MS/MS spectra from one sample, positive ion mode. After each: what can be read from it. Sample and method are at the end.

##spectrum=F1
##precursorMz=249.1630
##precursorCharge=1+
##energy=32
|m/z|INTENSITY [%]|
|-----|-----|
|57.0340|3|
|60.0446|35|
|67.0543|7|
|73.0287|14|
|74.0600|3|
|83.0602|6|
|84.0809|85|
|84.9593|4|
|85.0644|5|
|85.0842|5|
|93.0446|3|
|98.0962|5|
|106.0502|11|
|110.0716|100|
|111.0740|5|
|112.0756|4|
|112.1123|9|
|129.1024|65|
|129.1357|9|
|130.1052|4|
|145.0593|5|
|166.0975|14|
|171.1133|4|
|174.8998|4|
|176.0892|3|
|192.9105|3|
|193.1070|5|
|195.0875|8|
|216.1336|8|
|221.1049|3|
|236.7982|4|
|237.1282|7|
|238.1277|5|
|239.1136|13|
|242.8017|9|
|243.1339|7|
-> Fragments with one fitting formula: 129.1024 C6H13N2O+, 112.1123 C7H14N+, 84.0809 C5H10N+, 73.0287 C3H5O2+, 67.0543 C5H7+, 60.0446 C2H6NO+. Often a marker: 84.0809 (lysine or pipecolate immonium); isomers are possible. The spectrum may be mixed. Retention time: 0.4 min.

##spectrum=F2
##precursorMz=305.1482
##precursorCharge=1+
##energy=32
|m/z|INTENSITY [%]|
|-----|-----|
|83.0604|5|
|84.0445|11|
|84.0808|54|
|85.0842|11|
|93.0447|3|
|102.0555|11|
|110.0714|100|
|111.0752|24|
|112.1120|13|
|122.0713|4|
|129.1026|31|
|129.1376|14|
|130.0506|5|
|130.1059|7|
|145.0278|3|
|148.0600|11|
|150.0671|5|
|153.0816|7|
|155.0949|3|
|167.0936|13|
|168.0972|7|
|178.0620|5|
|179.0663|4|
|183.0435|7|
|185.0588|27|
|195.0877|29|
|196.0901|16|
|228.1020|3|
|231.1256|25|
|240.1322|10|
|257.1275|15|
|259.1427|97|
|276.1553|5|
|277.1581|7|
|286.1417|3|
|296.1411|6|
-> Precursor loses CH2O2 to 259.1427. Fragments with one fitting formula: 129.1026 C6H13N2O+, 112.1120 C7H14N+, 110.0714 C5H8N3+, 102.0555 C4H8NO2+, 84.0808 C5H10N+, 84.0445 C4H6NO+, 83.0604 C4H7N2+. Often a marker: 110.0714 (histidine immonium), 84.0808 (lysine or pipecolate immonium); isomers are possible. Retention time: 0.4 min.

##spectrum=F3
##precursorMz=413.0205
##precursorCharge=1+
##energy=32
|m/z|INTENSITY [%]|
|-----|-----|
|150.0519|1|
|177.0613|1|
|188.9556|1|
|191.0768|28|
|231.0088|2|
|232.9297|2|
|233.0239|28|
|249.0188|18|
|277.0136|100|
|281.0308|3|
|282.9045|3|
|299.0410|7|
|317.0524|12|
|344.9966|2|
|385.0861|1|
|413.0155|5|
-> Tentative formulas, best first: C16H14ClN2O7S+ 0.12. Retention time: 0.5 min.

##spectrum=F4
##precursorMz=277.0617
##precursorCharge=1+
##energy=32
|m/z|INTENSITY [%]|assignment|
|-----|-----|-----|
|84.0806|10|C5H10N+|
|85.0840|2||
|91.8668|1||
|129.1019|1|C6H13N2O+|
|130.0859|5|C6H12NO2+|
|130.1053|1||
|131.0900|1||
|147.1115|1||
|148.1169|1||
|151.0494|1||
|213.1229|4||
|259.1333|2||
|277.0620|100|C8H18KN2O4S+ (precursor)|
-> [M+K]+ of C8H18N2O4S, probably 4-(2-Hydroxyethyl)-1-piperazineethanesulfonic acid, O=S(=O)(O)CCN1CCN(CCO)CC1. Likely class: Diazinanes. Another ion of the same compound would help confirm this. Retention time: 0.6 min.

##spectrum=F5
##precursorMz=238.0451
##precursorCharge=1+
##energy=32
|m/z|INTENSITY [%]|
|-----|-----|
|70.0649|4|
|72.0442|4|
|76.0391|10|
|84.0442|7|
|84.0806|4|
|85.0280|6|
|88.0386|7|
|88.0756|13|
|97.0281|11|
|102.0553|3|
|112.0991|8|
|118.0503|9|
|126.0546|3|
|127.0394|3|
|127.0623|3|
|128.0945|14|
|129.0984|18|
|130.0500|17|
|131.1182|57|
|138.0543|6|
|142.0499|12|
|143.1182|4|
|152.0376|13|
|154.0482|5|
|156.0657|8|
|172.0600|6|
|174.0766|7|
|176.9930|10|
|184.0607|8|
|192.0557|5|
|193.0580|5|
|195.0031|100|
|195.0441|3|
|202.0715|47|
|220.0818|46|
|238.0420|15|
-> [M+Na]+ of C5H14NO6P, probably glycerol-3-phosphoethanolamine, NCCOP(=O)(O)OCC(O)CO. Much of the strong signal is not assigned to this ion. Retention time: 0.6 min.

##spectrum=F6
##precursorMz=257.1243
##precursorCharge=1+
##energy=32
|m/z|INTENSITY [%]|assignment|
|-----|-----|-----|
|60.0811|3||
|86.0965|8|C5H12N+|
|104.1070|100|C5H14NO+|
|125.0000|14||
|184.0735|10||
-> C10H17N4O4+; most likely C10H16N4O4 as [M+H]+. No structure assigned. Likely class: Carboxylic acids and derivatives. This scan alone may not settle the call. Retention time: 0.6 min.
Chance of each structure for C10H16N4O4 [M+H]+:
- Histidylthreonine, CC(O)C(NC(=O)C(N)Cc1c[nH]cn1)C(=O)O 0.35
- something else 0.65

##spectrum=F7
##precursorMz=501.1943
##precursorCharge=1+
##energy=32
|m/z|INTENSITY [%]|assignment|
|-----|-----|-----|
|83.0607|2||
|84.0445|6|C4H6NO+|
|93.0446|1||
|95.0605|1||
|102.0550|6|C4H8NO2+|
|110.0715|100|C5H8N3+|
|129.0658|1||
|138.0662|4||
|156.0770|9|C6H10N3O2+|
|167.0818|3||
|168.0663|1||
|176.0822|2||
|195.0767|2||
|204.0780|1||
|213.0853|2||
|221.1038|5|C10H13N4O2+|
|225.0985|20|C9H13N4O3+|
|231.0962|3||
|241.0830|1||
|243.1089|39|C9H15N4O4+|
|249.0985|5|C11H13N4O3+|
|267.1096|5|C11H15N4O4+|
|295.1040|1||
|350.1450|3||
|354.1434|3||
|360.1325|2||
|372.1524|3||
|378.1411|11||
|396.1516|13|C16H22N5O7+|
|414.1641|1||
|465.1736|5|C19H25N6O8+ (2 H2O lost)|
|466.1554|1||
|483.1837|20|C19H27N6O9+ (H2O lost)|
|501.1949|29|C19H29N6O10+ (precursor)|
-> C19H29N6O10+; most likely C19H28N6O10 as [M+H]+. No structure assigned. Likely class: Polypeptides. Retention time: 0.7 min.

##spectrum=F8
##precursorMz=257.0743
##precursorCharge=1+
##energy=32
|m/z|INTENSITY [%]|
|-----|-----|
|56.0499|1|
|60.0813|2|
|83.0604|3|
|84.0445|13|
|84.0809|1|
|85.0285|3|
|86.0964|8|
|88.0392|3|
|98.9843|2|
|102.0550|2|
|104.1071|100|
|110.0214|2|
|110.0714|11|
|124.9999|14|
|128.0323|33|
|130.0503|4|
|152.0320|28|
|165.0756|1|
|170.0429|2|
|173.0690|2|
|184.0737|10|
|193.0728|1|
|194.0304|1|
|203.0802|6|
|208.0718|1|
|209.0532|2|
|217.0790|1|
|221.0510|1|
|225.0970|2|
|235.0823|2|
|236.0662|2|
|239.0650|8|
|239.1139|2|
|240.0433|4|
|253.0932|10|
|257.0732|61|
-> Precursor loses C5H7NO3 to 128.0323. Fragments with one fitting formula: 110.0714 C5H8N3+, 84.0445 C4H6NO+. Retention time: 0.7 min.

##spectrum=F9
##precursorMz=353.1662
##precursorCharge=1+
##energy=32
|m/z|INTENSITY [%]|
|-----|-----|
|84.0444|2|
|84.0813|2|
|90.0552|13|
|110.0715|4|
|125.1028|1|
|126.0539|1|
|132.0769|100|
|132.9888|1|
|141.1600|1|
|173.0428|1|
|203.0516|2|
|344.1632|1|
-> Tentative formulas, best first: C12H25N4O8+ 0.30. Fragments with one fitting formula: 90.0552 C3H8NO2+. Retention time: 0.7 min.

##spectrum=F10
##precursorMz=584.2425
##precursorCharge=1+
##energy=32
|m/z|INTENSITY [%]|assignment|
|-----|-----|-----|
|84.0445|16|C4H6NO+|
|88.0392|9|C3H6NO2+|
|101.0710|22|C4H9N2O+|
|110.0714|100|C5H8N3+|
|129.0657|5|C5H9N2O2+|
|133.0609|31|C4H9N2O3+|
|138.0666|5|C6H8N3O+|
|176.0812|6|C9H10N3O+|
|184.0724|3||
|195.0872|7||
|209.0555|3||
|213.0983|84|C8H13N4O3+|
|220.1196|8|C10H14N5O+|
|221.1033|23|C10H13N4O2+|
|223.0814|3||
|226.0829|5||
|227.0668|7||
|240.0970|3||
|244.0930|23|C9H14N3O5+|
|248.1134|6||
|249.0986|17|C11H13N4O3+|
|261.1209|4|C10H13N8O+|
|306.1222|3||
|323.1454|9||
|324.1307|17|C13H18N5O5+|
|337.1126|3||
|341.1577|8|C13H21N6O5+|
|355.1235|4||
|372.1525|8||
|451.2064|3||
|452.1904|5||
|469.2183|4||
|481.2164|7|C19H29N8O7+|
|509.2116|10|C20H29N8O8+ (C2H5NO2 lost)|
|567.2178|5|C22H31N8O10+ (NH3 lost)|
|584.2427|84|C22H34N9O10+ (precursor)|
-> Ion formula probably C22H34N9O10+. Retention time: 0.7 min.

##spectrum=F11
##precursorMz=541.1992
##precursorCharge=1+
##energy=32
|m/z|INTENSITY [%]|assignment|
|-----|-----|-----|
|76.0393|24|C2H6NO2+|
|84.0445|31|C4H6NO+|
|88.0394|10|C3H6NO2+|
|102.0550|16|C4H8NO2+|
|110.0715|9|C5H8N3+|
|126.0546|6|C6H8NO2+|
|129.0651|3||
|129.8440|2||
|134.0440|3||
|139.0517|5||
|141.0654|9|C6H9N2O2+|
|155.0823|7||
|156.0294|5|C6H6NO4+|
|159.0762|15|C6H11N2O3+|
|173.0554|13||
|181.0614|40|C8H9N2O3+|
|187.0713|25||
|191.0668|26||
|199.0711|31||
|204.0862|5||
|209.0559|4||
|210.0872|3||
|217.0823|8|C8H13N2O5+|
|227.0662|100||
|245.0753|12||
|284.0882|26|C11H14N3O6+|
|297.1031|3||
|301.9780|3||
|302.0981|62||
|319.9861|4||
|320.1097|36||
|523.2275|2||
-> Ion formula probably C18H30N8NaO10+. Another ion of the same compound would help confirm this. Retention time: 0.7 min.

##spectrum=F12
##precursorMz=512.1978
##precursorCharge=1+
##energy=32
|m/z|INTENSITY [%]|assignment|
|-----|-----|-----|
|57.0337|2||
|73.0282|1||
|75.0442|8|C3H7O2+|
|84.0445|2||
|85.0285|3||
|96.0437|4|C5H6NO+|
|97.0278|1||
|98.0602|3||
|126.0552|14|C6H8NO2+|
|127.0390|1||
|129.0542|1||
|138.0551|100|C7H8NO2+|
|144.0655|6|C6H10NO3+|
|145.0488|1||
|168.0320|1||
|168.0657|49|C8H10NO3+|
|186.0762|19|C8H12NO4+|
|204.0865|37|C8H14NO5+|
|204.1299|2||
|366.1368|6||
|512.1924|8|C20H34NO14+ (precursor)|
-> [M+H-H2O]+ of C20H35NO15; a weak lead is globo-H, CC(=O)NC1C(O)OC(CO)C(O)C1OC1OC(CO)C(O)C(O)C1OC1OC(C)C(O)C(O)C1O or something close to it. Likely class: Organooxygen compounds. Retention time: 0.8 min.
Chance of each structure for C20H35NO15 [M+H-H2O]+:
- globo-H, CC(=O)NC1C(O)OC(CO)C(O)C1OC1OC(CO)C(O)C(O)C1OC1OC(C)C(O)C(O)C1O 0.31
- Glycan Le-X Trisaccharide, CC(=O)NC1C(O)OC(CO)C(OC2OC(CO)C(O)C(O)C2O)C1OC1OC(C)C(O)C(O)C1O 0.08
- Glycan Le-A Trisaccharide, CC(=O)NC1C(O)OC(CO)C(OC2OC(C)C(O)C(O)C2O)C1OC1OC(CO)C(O)C(O)C1O 0.06
- something else 0.55

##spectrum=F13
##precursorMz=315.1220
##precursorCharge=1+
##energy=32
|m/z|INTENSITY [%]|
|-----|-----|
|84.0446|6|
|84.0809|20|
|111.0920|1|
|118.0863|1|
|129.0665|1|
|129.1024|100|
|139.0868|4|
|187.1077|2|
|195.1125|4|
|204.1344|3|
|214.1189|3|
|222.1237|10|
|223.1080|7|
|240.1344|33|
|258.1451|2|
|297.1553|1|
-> Tentative formulas, best first: C13H20ClN4O3+ 0.13. Fragments with one fitting formula: 129.1024 C6H13N2O+, 84.0809 C5H10N+, 84.0446 C4H6NO+. Often a marker: 84.0809 (lysine or pipecolate immonium); isomers are possible. The spectrum may be mixed. Retention time: 0.9 min.

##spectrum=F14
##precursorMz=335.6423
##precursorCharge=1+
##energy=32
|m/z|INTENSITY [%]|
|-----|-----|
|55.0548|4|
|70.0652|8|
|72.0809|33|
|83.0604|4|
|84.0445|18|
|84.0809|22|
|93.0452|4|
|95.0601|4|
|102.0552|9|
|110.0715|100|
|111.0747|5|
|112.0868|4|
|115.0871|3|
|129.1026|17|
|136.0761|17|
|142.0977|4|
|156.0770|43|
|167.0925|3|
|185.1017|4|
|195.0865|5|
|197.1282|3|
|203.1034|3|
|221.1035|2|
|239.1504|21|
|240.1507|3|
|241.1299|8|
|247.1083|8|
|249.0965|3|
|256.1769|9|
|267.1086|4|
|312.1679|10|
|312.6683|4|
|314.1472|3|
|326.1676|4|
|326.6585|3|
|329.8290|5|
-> Fragments with one fitting formula: 129.1026 C6H13N2O+, 110.0715 C5H8N3+, 102.0552 C4H8NO2+, 84.0809 C5H10N+, 84.0445 C4H6NO+, 72.0809 C4H10N+, 70.0652 C4H8N+. Often a marker: 110.0715 (histidine immonium), 84.0809 (lysine or pipecolate immonium), 84.0445 (glutamate or glutamine fragment); isomers are possible. The spectrum may be mixed. Retention time: 1.0 min.

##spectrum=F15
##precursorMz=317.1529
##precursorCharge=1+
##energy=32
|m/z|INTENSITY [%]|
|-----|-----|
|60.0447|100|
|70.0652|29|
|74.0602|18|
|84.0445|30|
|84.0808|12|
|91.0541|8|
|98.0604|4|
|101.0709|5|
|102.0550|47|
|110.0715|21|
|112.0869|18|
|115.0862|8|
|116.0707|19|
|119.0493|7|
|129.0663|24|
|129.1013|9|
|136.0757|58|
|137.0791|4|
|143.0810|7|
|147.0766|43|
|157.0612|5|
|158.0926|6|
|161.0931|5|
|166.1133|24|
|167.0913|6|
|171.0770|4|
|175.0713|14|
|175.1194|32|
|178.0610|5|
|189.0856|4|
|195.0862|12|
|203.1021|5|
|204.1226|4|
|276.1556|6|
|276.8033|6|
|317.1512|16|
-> Fragments with one fitting formula: 158.0926 C6H12N3O2+, 157.0612 C6H9N2O3+, 147.0766 C5H11N2O3+, 143.0810 C6H11N2O2+, 136.0757 C8H10NO+, 129.0663 C5H9N2O2+, 116.0707 C5H10NO2+, 115.0862 C5H11N2O+, 112.0869 C5H10N3+, 110.0715 C5H8N3+, 102.0550 C4H8NO2+, 91.0541 C7H7+, 84.0808 C5H10N+, 84.0445 C4H6NO+, 74.0602 C3H8NO+, 70.0652 C4H8N+, 60.0447 C2H6NO+. Often a marker: 136.0757 (tyrosine immonium), 110.0715 (histidine immonium), 84.0445 (glutamate or glutamine fragment); isomers are possible. The spectrum may be mixed. Retention time: 1.0 min.

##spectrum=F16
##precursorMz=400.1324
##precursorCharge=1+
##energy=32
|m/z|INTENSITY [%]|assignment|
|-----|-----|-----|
|70.0291|5|C3H4NO+|
|70.0653|8|C4H8N+|
|84.0448|6|C4H6NO+|
|84.0810|11|C5H10N+|
|88.0394|28|C3H6NO2+|
|96.0431|4|C3H7NNaO+|
|98.0231|3|C4H4NO2+|
|99.0551|9|C4H7N2O+|
|110.0714|55|C5H8N3+|
|115.0864|4|C5H11N2O+|
|124.0392|6|C6H6NO2+|
|129.1024|5|C6H13N2O+|
|130.0861|3|C6H12NO2+|
|136.0869|3|C7H10N3+|
|141.0663|12|C6H9N2O2+|
|142.0494|3|C6H8NO3+|
|152.0321|4|C5H7NNaO3+|
|159.0765|44|C6H11N2O3+|
|170.0434|5|C5H9NNaO4+|
|175.1180|4||
|187.0716|10|C7H11N2O4+|
|190.0610|3|C9H8N3O2+|
|209.0528|4|C7H10N2NaO4+|
|225.0963|3|C8H17O7+|
|227.0644|11|C7H12N2NaO5+|
|236.0562|7|C11H10NO5+|
|253.0847|18||
|258.1518|4||
|271.0902|19|C9H16N2NaO6+|
|328.6591|5||
|356.1067|19|C12H19N3NaO8+ (C2H4O lost)|
|375.1630|6||
|389.1670|5||
|392.7057|19||
|394.8407|3||
|400.1326|100|C14H23N3NaO9+ (precursor)|
-> [M+Na]+ of C14H23N3O9; a weak lead is Thr-Glu-Glu, CC(O)C(N)C(=O)NC(CCC(=O)O)C(=O)NC(CCC(=O)O)C(=O)O or something close to it. The spectrum may be mixed. Retention time: 1.0 min.
Chance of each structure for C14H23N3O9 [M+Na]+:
- Thr-Glu-Glu, CC(O)C(N)C(=O)NC(CCC(=O)O)C(=O)NC(CCC(=O)O)C(=O)O 0.44
- something else 0.56

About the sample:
Organism: Homo sapiens
MS platform: Thermo Q Exactive HF-X Orbitrap
Material: seminal plasma
Birth outcome: Not-live birth
Clinical group: normal semen quality
This injection: seminal quality: NSQ; chromatography: Reversed phase; Acquity UPLC HSS T3 C18 (100 x 2.1mm, 1.8um)
Project: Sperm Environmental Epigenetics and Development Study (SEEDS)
